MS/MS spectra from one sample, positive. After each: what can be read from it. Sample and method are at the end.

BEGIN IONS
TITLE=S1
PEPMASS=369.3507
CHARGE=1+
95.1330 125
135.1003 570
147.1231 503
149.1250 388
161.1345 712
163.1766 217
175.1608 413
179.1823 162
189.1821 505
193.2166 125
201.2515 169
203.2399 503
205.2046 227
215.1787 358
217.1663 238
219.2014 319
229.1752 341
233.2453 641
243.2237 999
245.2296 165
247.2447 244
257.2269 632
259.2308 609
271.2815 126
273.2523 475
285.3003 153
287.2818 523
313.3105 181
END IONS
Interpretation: Ion formula probably C27H45+. A better scan would help confirm this. Much of the strong signal is not assigned to this ion. Observed at 1776 s.

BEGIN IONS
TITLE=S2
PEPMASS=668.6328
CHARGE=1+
287.1542 29
309.3489 22
311.3382 278
312.2297 28
369.4101 999 C25H53O+
370.3059 23
386.4667 23
581.5242 21
610.0288 21
610.8883 33
650.7061 178
651.5383 45
END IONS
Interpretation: Ion formula probably C45H82NO2+. Observed at 1757 s.

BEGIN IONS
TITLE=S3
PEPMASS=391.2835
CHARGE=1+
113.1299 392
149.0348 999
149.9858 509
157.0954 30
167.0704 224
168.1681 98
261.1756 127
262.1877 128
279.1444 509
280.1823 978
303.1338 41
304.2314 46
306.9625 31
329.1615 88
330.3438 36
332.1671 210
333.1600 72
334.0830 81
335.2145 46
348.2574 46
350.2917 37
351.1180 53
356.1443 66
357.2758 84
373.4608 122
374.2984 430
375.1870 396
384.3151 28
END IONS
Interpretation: The ion is C24H39O4+. A better scan would help confirm this. Much of the strong signal is not assigned to this ion. Observed at 1785 s.

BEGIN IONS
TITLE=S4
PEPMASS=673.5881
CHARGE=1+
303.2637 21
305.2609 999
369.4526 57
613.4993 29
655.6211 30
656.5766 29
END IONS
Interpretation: The ion is C45H78NaO2+. A better scan would help confirm this. Much of the strong signal is not assigned to this ion. Observed at 1773 s.

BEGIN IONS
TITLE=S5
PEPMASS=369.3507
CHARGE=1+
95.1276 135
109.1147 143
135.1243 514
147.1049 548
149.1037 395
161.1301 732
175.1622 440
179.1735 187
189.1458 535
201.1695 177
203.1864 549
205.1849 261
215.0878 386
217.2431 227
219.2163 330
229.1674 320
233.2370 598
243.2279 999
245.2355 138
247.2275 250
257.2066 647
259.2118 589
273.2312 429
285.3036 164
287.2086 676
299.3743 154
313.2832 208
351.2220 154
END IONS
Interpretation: Formula: undetermined. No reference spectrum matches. Observed at 1787 s.

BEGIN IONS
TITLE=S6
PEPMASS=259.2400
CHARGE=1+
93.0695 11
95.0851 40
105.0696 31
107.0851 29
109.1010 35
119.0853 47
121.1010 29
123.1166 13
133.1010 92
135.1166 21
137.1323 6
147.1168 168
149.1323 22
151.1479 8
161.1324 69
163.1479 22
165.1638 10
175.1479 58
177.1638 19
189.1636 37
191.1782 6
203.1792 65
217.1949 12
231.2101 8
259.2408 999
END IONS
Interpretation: Small ions: 165.1638 C12H21+, 163.1479 C12H19+, 161.1324 C12H17+, 149.1323 C11H17+, 147.1168 C11H15+, 135.1166 C10H15+, 133.1010 C10H13+, 123.1166 C9H15+, 121.1010 C9H13+, 119.0853 C9H11+, 109.1010 C8H13+, 107.0851 C8H11+, 105.0696 C8H9+, 95.0851 C7H11+, 93.0695 C7H9+. Formula: undetermined. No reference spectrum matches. Observed at 1764 s.

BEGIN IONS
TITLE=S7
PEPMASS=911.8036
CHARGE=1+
95.0853 12 C7H11+
97.1008 7 C7H13+
109.1011 10 C8H13+
111.1167 6
123.1168 7
265.2523 11 C18H33O+
267.2682 9 C18H35O+
577.5187 15 C37H69O4+
599.5001 17 C37H68NaO4+
605.5498 158 C39H73O4+
606.5546 27
607.5654 83
608.5690 13
627.5314 176 C39H72NaO4+
628.5360 31
629.5477 84
630.5518 13
633.5802 19
655.5628 21 C41H76NaO4+
911.8025 999 C57H108NaO6+ (precursor)
END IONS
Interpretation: C57H108NaO6+; most likely C57H108O6 as [M+Na]+. No structure assigned. Class: Glycerolipids. Observed at 1780 s.

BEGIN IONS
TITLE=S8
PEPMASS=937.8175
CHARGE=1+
599.5573 121
625.5898 510
626.5986 56
627.6251 280
633.6200 83
653.6368 325
654.8282 71
655.6390 999 C45H83O2+
656.5764 125
681.6473 184
END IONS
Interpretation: C59H110NaO6+; most likely C59H110O6 as [M+Na]+. No structure assigned. Class: Glycerolipids. A better scan would help confirm this. Observed at 1770 s.

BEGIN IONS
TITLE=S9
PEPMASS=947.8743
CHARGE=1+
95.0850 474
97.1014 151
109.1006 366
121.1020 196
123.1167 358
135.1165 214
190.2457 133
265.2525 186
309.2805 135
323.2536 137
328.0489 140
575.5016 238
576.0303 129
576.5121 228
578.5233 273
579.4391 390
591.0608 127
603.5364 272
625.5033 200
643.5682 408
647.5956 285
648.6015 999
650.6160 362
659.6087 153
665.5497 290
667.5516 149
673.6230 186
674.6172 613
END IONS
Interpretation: Ion formula probably C59H115N2O6+. Another ion of the same compound would help confirm this. Observed at 1777 s.

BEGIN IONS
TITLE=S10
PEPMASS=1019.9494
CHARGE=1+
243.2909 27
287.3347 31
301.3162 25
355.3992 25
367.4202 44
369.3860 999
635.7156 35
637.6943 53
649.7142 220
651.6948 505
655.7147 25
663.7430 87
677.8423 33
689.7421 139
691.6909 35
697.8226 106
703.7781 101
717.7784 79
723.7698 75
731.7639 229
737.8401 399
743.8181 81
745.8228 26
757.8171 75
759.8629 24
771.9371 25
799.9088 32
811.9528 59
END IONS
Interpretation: Ion formula probably C72H123O2+. A better scan would help confirm this. Much of the strong signal is not assigned to this ion. Observed at 1759 s.

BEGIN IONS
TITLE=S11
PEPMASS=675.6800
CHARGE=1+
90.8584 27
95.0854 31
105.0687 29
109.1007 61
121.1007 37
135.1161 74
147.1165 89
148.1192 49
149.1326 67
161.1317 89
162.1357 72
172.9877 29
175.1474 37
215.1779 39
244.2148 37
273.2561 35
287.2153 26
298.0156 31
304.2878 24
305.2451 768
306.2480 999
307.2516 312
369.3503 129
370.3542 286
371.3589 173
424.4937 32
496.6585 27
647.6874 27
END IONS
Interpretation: Small ions: 149.1326 C11H17+, 147.1165 C11H15+, 109.1007 C8H13+. Formula: undetermined. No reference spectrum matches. Observed at 1757 s.

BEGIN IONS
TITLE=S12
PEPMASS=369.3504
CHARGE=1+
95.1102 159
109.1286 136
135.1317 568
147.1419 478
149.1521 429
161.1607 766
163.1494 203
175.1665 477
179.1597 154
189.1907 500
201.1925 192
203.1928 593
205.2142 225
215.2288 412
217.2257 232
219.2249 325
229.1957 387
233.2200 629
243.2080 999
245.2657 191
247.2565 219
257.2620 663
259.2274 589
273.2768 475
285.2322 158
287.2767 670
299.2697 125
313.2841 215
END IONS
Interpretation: Ion formula probably C27H45+. A better scan would help confirm this. Much of the strong signal is not assigned to this ion. Observed at 1757 s.

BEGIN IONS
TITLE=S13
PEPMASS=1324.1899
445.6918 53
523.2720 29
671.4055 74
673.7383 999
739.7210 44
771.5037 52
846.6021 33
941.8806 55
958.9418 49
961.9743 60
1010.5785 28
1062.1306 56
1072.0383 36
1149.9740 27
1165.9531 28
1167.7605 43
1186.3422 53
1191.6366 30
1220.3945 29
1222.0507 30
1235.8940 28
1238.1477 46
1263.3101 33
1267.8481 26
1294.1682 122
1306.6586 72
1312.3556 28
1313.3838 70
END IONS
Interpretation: The ion is C90H156NaO4+. Another ion of the same compound would help confirm this. Observed at 1766 s.

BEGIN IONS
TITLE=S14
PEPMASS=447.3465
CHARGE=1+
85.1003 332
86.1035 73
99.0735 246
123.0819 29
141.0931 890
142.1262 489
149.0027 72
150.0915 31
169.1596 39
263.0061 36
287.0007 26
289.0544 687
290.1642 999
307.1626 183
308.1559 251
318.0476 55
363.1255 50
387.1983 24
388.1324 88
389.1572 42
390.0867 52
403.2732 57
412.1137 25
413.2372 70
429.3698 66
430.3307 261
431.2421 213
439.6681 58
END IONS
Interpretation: Ion formula probably C28H47O4+. Much of the strong signal is not assigned to this ion. Observed at 1785 s.

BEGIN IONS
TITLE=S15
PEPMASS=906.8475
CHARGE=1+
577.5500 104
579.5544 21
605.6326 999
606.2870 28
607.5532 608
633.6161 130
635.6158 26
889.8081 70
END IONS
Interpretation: Ion formula probably C57H112NO6+. Observed at 1779 s.

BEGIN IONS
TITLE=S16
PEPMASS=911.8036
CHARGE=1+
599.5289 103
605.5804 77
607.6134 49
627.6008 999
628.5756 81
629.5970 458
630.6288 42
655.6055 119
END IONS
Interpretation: The ion is C57H108NaO6+. A better scan would help confirm this. Observed at 1780 s.

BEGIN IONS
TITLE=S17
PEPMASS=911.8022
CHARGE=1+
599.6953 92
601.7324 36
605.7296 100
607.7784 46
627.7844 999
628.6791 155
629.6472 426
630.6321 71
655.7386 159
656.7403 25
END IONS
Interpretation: The ion is C57H108NaO6+. A better scan would help confirm this. Observed at 1768 s.

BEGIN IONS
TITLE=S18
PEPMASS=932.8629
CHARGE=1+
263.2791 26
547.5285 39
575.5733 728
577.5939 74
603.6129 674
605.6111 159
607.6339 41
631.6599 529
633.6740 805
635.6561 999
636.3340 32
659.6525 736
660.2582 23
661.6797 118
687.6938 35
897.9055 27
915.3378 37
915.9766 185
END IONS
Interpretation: Ion formula probably C59H114NO6+. Observed at 1780 s.

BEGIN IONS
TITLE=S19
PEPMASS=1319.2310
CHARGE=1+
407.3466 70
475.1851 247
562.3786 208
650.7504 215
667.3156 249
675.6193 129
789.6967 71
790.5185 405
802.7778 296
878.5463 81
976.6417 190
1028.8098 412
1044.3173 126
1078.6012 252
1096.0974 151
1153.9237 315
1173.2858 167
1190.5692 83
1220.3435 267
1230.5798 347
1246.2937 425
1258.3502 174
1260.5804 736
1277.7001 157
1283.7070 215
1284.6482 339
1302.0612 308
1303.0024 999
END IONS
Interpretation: Ion formula probably C90H160NO4+. Another ion of the same compound would help confirm this. Much of the strong signal is not assigned to this ion. Observed at 1759 s.

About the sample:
MS platform: LTQ Velos ETD
Sample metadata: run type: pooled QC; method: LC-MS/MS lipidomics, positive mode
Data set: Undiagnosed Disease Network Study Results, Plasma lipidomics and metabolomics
